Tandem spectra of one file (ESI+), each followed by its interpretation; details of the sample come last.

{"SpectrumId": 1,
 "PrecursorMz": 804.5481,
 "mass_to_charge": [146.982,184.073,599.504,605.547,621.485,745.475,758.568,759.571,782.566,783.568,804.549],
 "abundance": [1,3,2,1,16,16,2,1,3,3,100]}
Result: Ion C44H80NNaO8P+, likely [M+Na]+ of C44H80NO8P; structure open. Class: Glycerophospholipids. (p = 0.72). RT = 6.4 min.
Fragment ions: 804.549 = precursor | 745.475 = C41H71NaO8P+ (loss of C3H9N) | 146.982 = C2H5NaO4P+

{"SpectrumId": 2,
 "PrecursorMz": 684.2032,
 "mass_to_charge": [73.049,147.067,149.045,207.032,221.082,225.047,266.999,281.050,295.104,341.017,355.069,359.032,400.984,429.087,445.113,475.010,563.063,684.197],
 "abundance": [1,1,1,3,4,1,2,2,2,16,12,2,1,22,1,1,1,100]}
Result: Likely siloxane background ion. (p = 0.95). RT = 8.1 min

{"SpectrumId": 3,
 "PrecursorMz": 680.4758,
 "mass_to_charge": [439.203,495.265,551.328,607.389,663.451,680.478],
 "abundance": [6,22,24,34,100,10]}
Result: [M+NH4]+ of C42H63O4P; best candidate, uncertain: Tris(2,4-di-tert-butylphenyl)phosphate, CC(C)(C)c1ccc(OP(=O)(Oc2ccc(C(C)(C)C)cc2C(C)(C)C)Oc2ccc(C(C)(C)C)cc2C(C)(C)C)c(C(C)(C)C)c1. Class: Organic phosphoric acids and derivatives. (p = 0.61). RT = 7.6 min.
Candidates for C42H63O4P [M+NH4]+, with the chance of each: Tris(2,4-di-tert-butylphenyl)phosphate, CC(C)(C)c1ccc(OP(=O)(Oc2ccc(C(C)(C)C)cc2C(C)(C)C)Oc2ccc(C(C)(C)C)cc2C(C)(C)C)c(C(C)(C)C)c1 0.61 | tris(3,5-ditert-butylphenyl) phosphate, CC(C)(C)c1cc(OP(=O)(Oc2cc(C(C)(C)C)cc(C(C)(C)C)c2)Oc2cc(C(C)(C)C)cc(C(C)(C)C)c2)cc(C(C)(C)C)c1 0.04 | not listed 0.35
Fragment ions: 680.478 = precursor | 663.451 = C42H64O4P+ (loss of NH3) | 607.389 = C38H56O4P+ (loss of C4H11N) | 551.328 = C34H48O4P+ (loss of C8H19N) | 495.265 = C30H40O4P+ (loss of C12H27N) | 439.203 = C26H32O4P+

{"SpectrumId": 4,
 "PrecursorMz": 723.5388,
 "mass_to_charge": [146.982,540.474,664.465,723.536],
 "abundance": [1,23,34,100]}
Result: A weak lead: SM 34:2;O2, C39H77N2O6P, [M+Na]+. (p = 0.55). RT = 5.4 min.
Fragment ions: 723.536 = precursor | 664.465 = C36H68NNaO6P+ (loss of C3H9N)

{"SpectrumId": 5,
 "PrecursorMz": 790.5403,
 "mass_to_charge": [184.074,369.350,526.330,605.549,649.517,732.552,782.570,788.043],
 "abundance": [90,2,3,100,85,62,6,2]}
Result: Ion formula probably C45H77NO8P+. Class: Glycerophospholipids. (p = 0.89). RT = 6.4 min.
Fragment ions: 605.549 = C39H73O4+ (loss of C6H4NO4P) | 184.074 = C5H15NO4P+

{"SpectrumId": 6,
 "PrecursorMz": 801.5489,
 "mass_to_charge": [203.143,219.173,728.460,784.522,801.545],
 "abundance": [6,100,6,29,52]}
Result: [M+NH4]+ of C48H69N3O6; best candidate, uncertain: Irganox 3114, CC(C)(C)c1cc(Cn2c(=O)n(Cc3cc(C(C)(C)C)c(O)c(C(C)(C)C)c3)c(=O)n(Cc3cc(C(C)(C)C)c(O)c(C(C)(C)C)c3)c2=O)cc(C(C)(C)C)c1O. Class: Benzene and substituted derivatives. (p = 0.66). RT = 5.6 min.
Candidates for C48H69N3O6 [M+NH4]+, with the chance of each: Irganox 3114, CC(C)(C)c1cc(Cn2c(=O)n(Cc3cc(C(C)(C)C)c(O)c(C(C)(C)C)c3)c(=O)n(Cc3cc(C(C)(C)C)c(O)c(C(C)(C)C)c3)c2=O)cc(C(C)(C)C)c1O 0.66 | not listed 0.34
Fragment ions: 801.545 = precursor | 784.522 = C48H70N3O6+ (loss of NH3) | 728.460 = C44H62N3O6+ (loss of C4H11N) | 219.173 = C15H23O+ | 203.143 = C14H19O+

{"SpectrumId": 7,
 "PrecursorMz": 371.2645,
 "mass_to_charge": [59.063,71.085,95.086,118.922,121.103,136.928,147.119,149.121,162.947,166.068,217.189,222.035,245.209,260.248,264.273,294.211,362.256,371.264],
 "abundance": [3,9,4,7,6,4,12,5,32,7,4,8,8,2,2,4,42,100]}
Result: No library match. No confident formula. Fragments with one fitting formula: 95.086 C7H11+, 71.085 C5H11+. RT = 5.9 min

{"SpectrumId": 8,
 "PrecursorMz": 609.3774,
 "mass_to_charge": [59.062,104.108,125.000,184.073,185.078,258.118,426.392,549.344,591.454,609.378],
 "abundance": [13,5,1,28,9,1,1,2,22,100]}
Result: Ion formula probably C36H54N2O4P+. This ion alone may not settle the call. RT = 5.6 min

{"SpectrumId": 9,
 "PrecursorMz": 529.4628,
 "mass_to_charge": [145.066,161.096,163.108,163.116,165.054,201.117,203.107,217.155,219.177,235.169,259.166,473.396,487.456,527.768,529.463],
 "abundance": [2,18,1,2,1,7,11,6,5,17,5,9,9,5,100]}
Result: Ion formula probably C35H61O3+. (p = 0.66). RT = 7.3 min.
Candidates for C35H60O3 [M+H]+, with the chance of each: CCCCCCCCCCCCCCCCCCOC(=O)C=Cc1cc(C(C)(C)C)c(O)c(C(C)(C)C)c1 0.12 | not listed 0.88
Fragment ions: 529.463 = precursor | 487.456 = C33H59O2+ (loss of C2H2O) | 473.396 = C31H53O3+ (loss of C4H8) | 235.169 = C15H23O2+ | 203.107 = C13H15O2+ | 165.054 = C9H9O3+ | 161.096 = C11H13O+ | 145.066 = C10H9O+

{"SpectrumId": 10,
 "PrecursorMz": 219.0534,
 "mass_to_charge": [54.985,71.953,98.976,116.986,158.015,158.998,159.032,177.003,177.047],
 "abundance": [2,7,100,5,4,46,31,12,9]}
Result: Likely metal adduct ion. (p = 0.60). RT = 8.6 min

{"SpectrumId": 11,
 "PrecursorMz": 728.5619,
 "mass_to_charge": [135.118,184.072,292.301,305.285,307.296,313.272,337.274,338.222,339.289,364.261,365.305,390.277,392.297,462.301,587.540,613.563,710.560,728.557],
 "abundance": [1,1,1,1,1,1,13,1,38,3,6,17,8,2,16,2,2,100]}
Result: Likely the lipid PE O-36:3 (C41H78NO7P, [M+H]+). (p = 0.88). RT = 7.3 min.
Fragment ions: 728.557 = precursor | 587.540 = C39H71O3+ (loss of C2H8NO4P) | 462.301 = C23H45NO6P+ | 392.297 = C27H38NO+ | 365.305 = C23H41O3+ | 339.289 = C21H39O3+ | 337.274 = C21H37O3+

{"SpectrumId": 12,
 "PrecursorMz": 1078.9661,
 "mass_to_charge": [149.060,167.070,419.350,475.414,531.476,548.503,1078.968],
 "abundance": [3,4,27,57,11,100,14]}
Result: The ion is C70H128NO6+. This ion alone may not settle the call. Some main peaks are unassigned, so the spectrum may be mixed. RT = 8.2 min

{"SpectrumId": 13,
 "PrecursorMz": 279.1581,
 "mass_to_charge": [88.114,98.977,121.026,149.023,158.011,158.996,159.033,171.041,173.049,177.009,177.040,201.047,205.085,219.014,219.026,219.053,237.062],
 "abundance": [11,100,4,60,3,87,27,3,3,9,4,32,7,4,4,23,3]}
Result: Reads as calcium adduct ion (CaC10H27N2O4+). (p = 0.73). RT = 5.2 min

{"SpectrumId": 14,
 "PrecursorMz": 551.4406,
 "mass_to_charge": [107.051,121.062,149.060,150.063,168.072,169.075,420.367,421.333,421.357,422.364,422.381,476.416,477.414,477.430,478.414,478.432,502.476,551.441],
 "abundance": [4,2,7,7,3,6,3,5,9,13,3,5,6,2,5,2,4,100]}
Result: The ion is C35H60NaO3+. This ion alone may not settle the call. RT = 8.4 min

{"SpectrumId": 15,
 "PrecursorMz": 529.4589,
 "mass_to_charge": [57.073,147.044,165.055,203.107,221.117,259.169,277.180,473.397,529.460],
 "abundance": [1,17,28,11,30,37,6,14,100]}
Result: Tentatively CCCCCCCCCCCCCCCCCCOC(=O)C=Cc1cc(C(C)(C)C)c(O)c(C(C)(C)C)c1 or a related isomer (C35H60O3, [M+H]+). Class: Fatty Acyls. (p = 0.69). RT = 8.3 min.
Candidates for C35H60O3 [M+H]+, with the chance of each: CCCCCCCCCCCCCCCCCCOC(=O)C=Cc1cc(C(C)(C)C)c(O)c(C(C)(C)C)c1 0.69 | not listed 0.31
Fragment ions: 529.460 = precursor | 473.397 = C31H53O3+ (loss of C4H8) | 277.180 = C17H25O3+ | 259.169 = C17H23O2+ | 221.117 = C13H17O3+ | 203.107 = C13H15O2+ | 165.055 = C9H9O3+ | 147.044 = C9H7O2+

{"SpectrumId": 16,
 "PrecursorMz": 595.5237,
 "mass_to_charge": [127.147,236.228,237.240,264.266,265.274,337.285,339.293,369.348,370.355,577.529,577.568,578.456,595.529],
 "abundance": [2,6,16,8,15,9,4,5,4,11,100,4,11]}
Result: Ion formula probably C37H71O5+. Some main peaks are unassigned, so the spectrum may be mixed. RT = 8.0 min

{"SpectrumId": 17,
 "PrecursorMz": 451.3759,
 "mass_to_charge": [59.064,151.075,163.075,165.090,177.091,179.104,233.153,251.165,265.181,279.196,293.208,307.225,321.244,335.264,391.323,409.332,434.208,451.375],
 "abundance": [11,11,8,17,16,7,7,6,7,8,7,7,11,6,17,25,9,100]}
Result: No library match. Ranked ion formulas (unconfirmed): C28H51O4+ 0.75. Top candidate: [M+H]+ of C28H50O4. Assuming C28H51O4+: fragments: 409.332 C25H45O4+, 391.323 C25H43O3+, 321.244 C20H33O3+, 307.225 C19H31O3+, 279.196 C17H27O3+, 265.181 C16H25O3+, 251.165 C15H23O3+, 233.153 C15H21O2+, 177.091 C11H13O2+, 165.090 C10H13O2+, 163.075 C10H11O2+, 151.075 C9H11O2+. Precursor loses C3H6 to 409.332. RT = 5.6 min

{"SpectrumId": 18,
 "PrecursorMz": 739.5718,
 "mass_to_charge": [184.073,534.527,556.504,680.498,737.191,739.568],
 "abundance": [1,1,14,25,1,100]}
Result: Likely the lipid SM 35:1;O2 (C40H81N2O6P, [M+Na]+). (p = 0.87). RT = 6.3 min.
Fragment ions: 739.568 = precursor | 680.498 = C37H72NNaO6P+ (loss of C3H9N)

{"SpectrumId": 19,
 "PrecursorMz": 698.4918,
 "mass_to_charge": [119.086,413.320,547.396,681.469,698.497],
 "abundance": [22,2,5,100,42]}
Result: Ion formula probably C42H68NO7+. (p = 0.58). RT = 6.1 min.
Candidates for C42H64O7 [M+NH4]+, with the chance of each: CCCCCCCCCCCCCCCCCC(=O)OCC(O)C1OC(c2ccc(C)c(C)c2)OC2COC(c3ccc(C)c(C)c3)OC21 0.14 | not listed 0.86
Fragment ions: 698.497 = precursor | 681.469 = C42H65O7+ (loss of NH3) | 547.396 = C33H55O6+ (loss of C9H13NO) | 119.086 = C9H11+

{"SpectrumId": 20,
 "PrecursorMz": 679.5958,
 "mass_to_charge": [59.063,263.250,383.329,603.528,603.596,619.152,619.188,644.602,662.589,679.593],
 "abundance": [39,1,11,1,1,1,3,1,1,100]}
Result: Ion formula probably C41H79N2O5+. This ion alone may not settle the call. RT = 8.1 min

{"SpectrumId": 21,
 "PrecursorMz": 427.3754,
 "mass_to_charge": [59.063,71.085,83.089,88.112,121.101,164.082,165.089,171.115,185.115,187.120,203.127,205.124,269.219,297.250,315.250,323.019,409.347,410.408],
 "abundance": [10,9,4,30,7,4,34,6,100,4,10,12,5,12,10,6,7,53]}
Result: The ion is C26H51O4+. A better scan would help confirm this. RT = 5.6 min

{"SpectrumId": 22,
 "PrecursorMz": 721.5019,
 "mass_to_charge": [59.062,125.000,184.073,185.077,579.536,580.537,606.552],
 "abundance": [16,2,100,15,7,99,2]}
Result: Ion formula probably C44H70N2O4P+. This ion alone may not settle the call. RT = 7.6 min

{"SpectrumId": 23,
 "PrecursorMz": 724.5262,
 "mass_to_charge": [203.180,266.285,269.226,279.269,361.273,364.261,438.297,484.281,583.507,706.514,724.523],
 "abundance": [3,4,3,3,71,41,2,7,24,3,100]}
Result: A weak lead: PE O-36:5, C41H74NO7P, [M+H]+. (p = 0.59). RT = 6.7 min.
Fragment ions: 724.523 = precursor | 706.514 = C41H73NO6P+ (loss of H2O) | 583.507 = C39H67O3+ (loss of C2H8NO4P) | 484.281 = C25H43NO6P+ | 361.273 = C23H37O3+ | 279.269 = C19H35O+ | 269.226 = C20H29+ | 266.285 = C18H36N+ | 203.180 = C15H23+

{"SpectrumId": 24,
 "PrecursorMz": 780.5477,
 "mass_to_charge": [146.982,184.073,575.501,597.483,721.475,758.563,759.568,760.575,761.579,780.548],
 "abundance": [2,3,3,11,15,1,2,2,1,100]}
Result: Ion C42H80NNaO8P+, likely [M+Na]+ of C42H80NO8P; structure open. Class: Glycerophospholipids. (p = 0.78). RT = 6.5 min.
Fragment ions: 780.548 = precursor | 721.475 = C39H71NaO8P+ (loss of C3H9N) | 146.982 = C2H5NaO4P+

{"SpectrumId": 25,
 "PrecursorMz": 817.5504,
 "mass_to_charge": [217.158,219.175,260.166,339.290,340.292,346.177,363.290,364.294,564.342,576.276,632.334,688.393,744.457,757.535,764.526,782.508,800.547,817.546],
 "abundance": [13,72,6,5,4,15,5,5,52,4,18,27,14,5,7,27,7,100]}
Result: Ion C48H73N4O7+, likely [M+NH4]+ of C48H69N3O7; structure open. Class: Benzene and substituted derivatives. (p = 0.73). RT = 5.3 min.
Candidates for C48H69N3O7 [M+NH4]+, with the chance of each: CC(C)(C)c1cc(Cn2c(=O)n(Cc3cc(C(C)(C)C)c(O)c(C(C)(C)C)c3)c(=O)n(C(O)c3cc(C(C)(C)C)c(O)c(C(C)(C)C)c3)c2=O)cc(C(C)(C)C)c1O (in silico) 0.12 | CC(C)(C)c1cc(Cn2c(=O)n(Cc3cc(C(C)(C)C)c(O)c(C(C)(C)C)c3)c(=O)n(Cc3cc(C(C)(C)C)c(O)c(C(C)(C)CO)c3)c2=O)cc(C(C)(C)C)c1O (in silico) 0.04 | not listed 0.84
Fragment ions: 817.546 = precursor | 782.508 = C48H68N3O6+ (loss of H2O + NH3) | 764.526 = C45H70N3O7+ (loss of C3H3N) | 744.457 = C44H62N3O7+ (loss of C4H11N) | 688.393 = C40H54N3O7+ (loss of C8H19N) | 632.334 = C36H46N3O7+ (loss of C12H27N) | 576.276 = C32H38N3O7+ | 564.342 = C33H46N3O5+ | 363.290 = C23H39O3+ | 339.290 = C21H39O3+ | 260.166 = C16H22NO2+ | 219.175 = C15H23O+ | 217.158 = C15H21O+

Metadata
Source: Homo sapiens
Study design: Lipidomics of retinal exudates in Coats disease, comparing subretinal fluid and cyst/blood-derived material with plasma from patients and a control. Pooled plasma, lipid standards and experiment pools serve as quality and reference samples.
Clinical group: Coats disease
Title: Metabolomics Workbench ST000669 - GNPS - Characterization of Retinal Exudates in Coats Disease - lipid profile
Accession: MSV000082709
